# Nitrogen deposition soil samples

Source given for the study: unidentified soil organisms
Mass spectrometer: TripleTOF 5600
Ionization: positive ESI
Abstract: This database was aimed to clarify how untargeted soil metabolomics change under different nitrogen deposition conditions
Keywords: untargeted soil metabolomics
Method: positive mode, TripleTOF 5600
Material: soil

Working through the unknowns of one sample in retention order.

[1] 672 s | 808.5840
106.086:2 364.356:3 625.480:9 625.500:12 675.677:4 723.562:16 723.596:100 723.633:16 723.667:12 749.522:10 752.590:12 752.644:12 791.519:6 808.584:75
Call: The ion is C44H84NNaO8P+. This ion alone may not settle the call.

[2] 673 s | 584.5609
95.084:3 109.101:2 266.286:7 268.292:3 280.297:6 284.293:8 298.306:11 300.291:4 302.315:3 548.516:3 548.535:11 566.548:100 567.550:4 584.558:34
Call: A weak lead: Cer 36:0;O3, C36H73NO4, [M+H]+. Estimated probability 0.54.
Assigned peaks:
584.558 precursor
566.548 C36H72NO3+ (H2O lost)
548.535 C36H70NO2+ (2 H2O lost)
300.291 C18H38NO2+
284.293 C18H38NO+
280.297 C19H38N+
266.286 C18H36N+

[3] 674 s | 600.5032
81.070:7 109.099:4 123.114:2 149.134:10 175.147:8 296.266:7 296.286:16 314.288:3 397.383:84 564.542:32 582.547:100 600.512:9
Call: Likely inorganic or metal-containing ion. Estimated probability 0.80.
